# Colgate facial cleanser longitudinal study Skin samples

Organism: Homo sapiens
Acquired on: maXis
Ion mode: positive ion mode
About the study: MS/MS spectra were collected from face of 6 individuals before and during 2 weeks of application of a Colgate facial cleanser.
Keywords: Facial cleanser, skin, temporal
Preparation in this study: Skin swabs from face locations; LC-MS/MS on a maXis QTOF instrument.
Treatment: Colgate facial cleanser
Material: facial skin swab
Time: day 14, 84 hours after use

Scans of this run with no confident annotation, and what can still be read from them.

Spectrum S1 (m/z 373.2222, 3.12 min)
89.0590;120 (C4H9O2+)
109.1010;84 (C8H13+)
119.0831;43
133.0862;77 (C6H13O3+)
135.1170;84 (C10H15+)
171.0990;62
179.0712;39
189.1204;69
193.1568;211 (C13H21O+)
194.1523;45
211.1700;999 (C13H23O2+)
212.1765;94
275.1197;46
283.0886;39
312.1513;39
320.1913;44
334.0755;38
357.1761;42
Annotation?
Likely formula C19H32O7 ([M+H]+, ion C19H33O7+). Likely class: Fatty Acyls. Estimated probability 0.87.

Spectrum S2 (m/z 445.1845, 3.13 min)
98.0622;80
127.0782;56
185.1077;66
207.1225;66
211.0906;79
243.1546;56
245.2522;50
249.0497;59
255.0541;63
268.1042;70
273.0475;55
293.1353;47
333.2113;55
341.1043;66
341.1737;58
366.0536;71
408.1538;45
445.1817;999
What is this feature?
Best ion formula, uncertain: C22H30NaO8+. This scan alone may not settle the call.

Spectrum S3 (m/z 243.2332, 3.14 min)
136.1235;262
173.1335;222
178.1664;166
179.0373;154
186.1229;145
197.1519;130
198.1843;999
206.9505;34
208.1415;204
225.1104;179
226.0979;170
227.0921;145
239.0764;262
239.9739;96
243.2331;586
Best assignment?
Best ion formula, uncertain: C15H31O2+. This scan alone may not settle the call. Much of the strong signal is not assigned to this ion.

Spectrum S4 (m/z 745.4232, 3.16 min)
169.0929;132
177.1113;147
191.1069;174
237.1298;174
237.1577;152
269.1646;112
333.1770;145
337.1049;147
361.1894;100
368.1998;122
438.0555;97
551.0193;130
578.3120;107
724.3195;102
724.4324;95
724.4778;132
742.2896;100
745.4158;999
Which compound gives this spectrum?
Best ion formula, uncertain: C32H66NaO17+. Another ion of the same compound would help confirm this.

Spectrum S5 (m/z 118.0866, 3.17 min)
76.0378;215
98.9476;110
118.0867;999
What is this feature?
Best ion formula, uncertain: C5H12NO2+. This scan alone may not settle the call.

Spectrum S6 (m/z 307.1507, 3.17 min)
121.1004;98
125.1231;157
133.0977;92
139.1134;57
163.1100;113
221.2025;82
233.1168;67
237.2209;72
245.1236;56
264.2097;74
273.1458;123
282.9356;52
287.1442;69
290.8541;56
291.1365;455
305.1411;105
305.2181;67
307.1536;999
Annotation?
Best ion formula, uncertain: C15H24NaO5+. This scan alone may not settle the call.

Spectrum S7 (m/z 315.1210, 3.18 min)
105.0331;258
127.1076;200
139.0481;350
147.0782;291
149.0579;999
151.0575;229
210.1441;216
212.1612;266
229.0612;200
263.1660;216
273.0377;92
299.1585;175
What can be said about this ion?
Best ion formula, uncertain: C18H19O5+. Much of the strong signal is not assigned to this ion.

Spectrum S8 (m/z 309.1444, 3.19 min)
121.0379;52
121.1006;52 (C9H13+)
137.1335;54 (C10H17+)
150.0343;55
183.1072;59
203.1476;50
215.0336;45
267.1084;52
273.1208;52 (C15H17N2O3+)
283.0567;47
283.1089;59
284.9880;45
291.1329;999 (C15H19N2O4+)
291.1945;54
292.1400;190
301.2311;43
307.1464;224
309.1458;982 (C15H21N2O5+ (precursor))
Which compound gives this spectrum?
Likely formula C15H20N2O5 ([M+H]+, ion C15H21N2O5+). Estimated probability 0.76.

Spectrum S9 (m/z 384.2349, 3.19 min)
89.0612;331
103.0406;128
117.0901;141 (C6H13O2+)
131.0725;277
133.0871;999
151.0408;112
157.1014;126 (C12H13+)
175.0967;323 (C8H15O4+)
177.1154;304
212.1648;122 (C12H22NO2+)
224.1666;116
265.1651;192 (C12H25O6+)
303.1953;145
331.2212;261
333.1728;157
364.1887;112
367.2515;108
384.2368;186 (C18H35NNaO6+ (precursor))
Best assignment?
Best ion formula, uncertain: C18H35NNaO6+. Another ion of the same compound would help confirm this. Estimated probability 0.81.

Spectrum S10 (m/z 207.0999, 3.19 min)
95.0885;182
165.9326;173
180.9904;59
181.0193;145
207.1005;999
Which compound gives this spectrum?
Best ion formula, uncertain: C10H16NaO3+. This scan alone may not settle the call.

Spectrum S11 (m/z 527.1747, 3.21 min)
145.0496;22
181.0500;999 (C9H9O4+)
182.0542;173
185.0800;215 (C9H13O4+)
199.0623;100
200.0635;35
235.1167;22
257.1714;23
275.0907;23
325.0939;46 (C15H17O8+)
343.1035;171 (C15H19O9+)
Best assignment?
[M+H]+ of C24H30O13; a weak lead is COc1cc(C(=O)OCC2OC(Oc3cc(OC)c(OC)c(OC)c3)C(O)C(O)C2O)cc(OC)c1O or something close to it. Likely class: Tannins. Estimated probability 0.52.
Possible structures for C24H30O13 [M+H]+ (probability): COc1cc(C(=O)OCC2OC(Oc3cc(OC)c(OC)c(OC)c3)C(O)C(O)C2O)cc(OC)c1O, p=0.12; COc1cc(OC)c(OC2OC(COC(=O)c3cc(OC)c(O)c(OC)c3)C(O)C(O)C2O)c(OC)c1 (in silico), p=0.04; something else, p=0.84

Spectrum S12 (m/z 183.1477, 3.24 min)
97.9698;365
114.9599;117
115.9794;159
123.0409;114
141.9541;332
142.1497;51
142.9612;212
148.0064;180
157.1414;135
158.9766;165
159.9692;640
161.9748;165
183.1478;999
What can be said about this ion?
Composition C10H19N2O+; not identified further. This scan alone may not settle the call. Much of the strong signal is not assigned to this ion.

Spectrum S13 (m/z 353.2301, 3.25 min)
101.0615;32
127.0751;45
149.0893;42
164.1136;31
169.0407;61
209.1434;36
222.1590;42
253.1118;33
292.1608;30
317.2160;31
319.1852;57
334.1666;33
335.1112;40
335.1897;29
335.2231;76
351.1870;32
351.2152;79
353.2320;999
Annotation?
Best ion formula, uncertain: C20H33O5+. This scan alone may not settle the call.

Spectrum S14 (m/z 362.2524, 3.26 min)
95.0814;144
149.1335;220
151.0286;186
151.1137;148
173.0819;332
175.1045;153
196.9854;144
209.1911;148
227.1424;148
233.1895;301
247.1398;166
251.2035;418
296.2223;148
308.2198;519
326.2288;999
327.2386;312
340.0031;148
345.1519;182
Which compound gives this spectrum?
Composition C18H36NO6+; not identified further. This scan alone may not settle the call.

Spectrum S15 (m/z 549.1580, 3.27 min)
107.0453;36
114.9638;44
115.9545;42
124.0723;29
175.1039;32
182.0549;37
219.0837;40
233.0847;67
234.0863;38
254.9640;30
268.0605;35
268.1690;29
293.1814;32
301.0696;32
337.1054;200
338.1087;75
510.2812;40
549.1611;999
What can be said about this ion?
Best ion formula, uncertain: C24H30NaO13+. This scan alone may not settle the call.
